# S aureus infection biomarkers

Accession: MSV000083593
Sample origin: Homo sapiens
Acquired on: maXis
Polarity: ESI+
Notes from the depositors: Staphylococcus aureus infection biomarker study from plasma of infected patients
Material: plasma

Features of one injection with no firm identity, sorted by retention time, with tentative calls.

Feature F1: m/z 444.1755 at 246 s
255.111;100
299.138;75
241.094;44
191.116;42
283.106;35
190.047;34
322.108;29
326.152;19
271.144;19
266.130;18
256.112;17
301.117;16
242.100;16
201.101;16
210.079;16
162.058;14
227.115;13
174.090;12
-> Precursor loses C8H13NO5 to 241.094. Ranked ion formulas (unconfirmed): C22H26N3O7+, score 0.17. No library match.

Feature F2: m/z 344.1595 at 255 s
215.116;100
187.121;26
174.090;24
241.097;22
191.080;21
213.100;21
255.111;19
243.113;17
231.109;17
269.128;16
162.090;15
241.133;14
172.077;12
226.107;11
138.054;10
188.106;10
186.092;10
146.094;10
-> Tentatively COc1ccc2[nH]c3c(c2c1)CCN1C(=O)CN(CCO)C(=O)C31C or a related isomer (C18H21N3O4, [M+H]+).
Assigned peaks: 138.054 = C7H8NO2+; 162.090 = C10H12NO+; 172.077 = C11H10NO+; 174.090 = C11H12NO+; 186.092 = C12H12NO+; 187.121 = C12H15N2+; 188.106 = C12H14NO+; 191.080 = C10H11N2O2+; 215.116 = C13H15N2O+; 226.107 = C11H16NO4+; 241.097 = C14H13N2O2+; 241.133 = C15H17N2O+; 243.113 = C14H15N2O2+; 255.111 = C15H15N2O2+ (C3H7NO2 lost); 269.128 = C16H17N2O2+ (C2H5NO2 lost)
Ranked candidates for C18H21N3O4 [M+H]+: 0.40 COc1ccc2[nH]c3c(c2c1)CCN1C(=O)CN(CCO)C(=O)C31C; 0.60 none of these

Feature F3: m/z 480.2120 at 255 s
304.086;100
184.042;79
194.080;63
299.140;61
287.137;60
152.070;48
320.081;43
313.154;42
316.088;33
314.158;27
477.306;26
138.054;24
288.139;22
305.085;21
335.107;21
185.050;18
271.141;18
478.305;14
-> C26H30N3O6+; most likely C26H29N3O6 as [M+H]+. No structure assigned. This scan alone may not settle the call.
Assigned peaks: 138.054 = C7H8NO2+; 152.070 = C8H10NO2+; 194.080 = C10H12NO3+; 287.137 = C16H19N2O3+; 314.158 = C15H24NO6+; 335.107 = C24H15O2+
Ranked candidates for C26H29N3O6 [M+H]+: 0.18 C=CC1=C(C)C(=Cc2[nH]c(Cc3[nH]c(C=O)c(C)c3CCC(=O)O)c(CCC(=O)O)c2C)NC1=O; 0.15 C=CC1=C(C)C(=O)NC1=Cc1[nH]c(Cc2[nH]c(C=O)c(C)c2CCC(=O)O)c(CCC(=O)O)c1C; 0.67 none of these
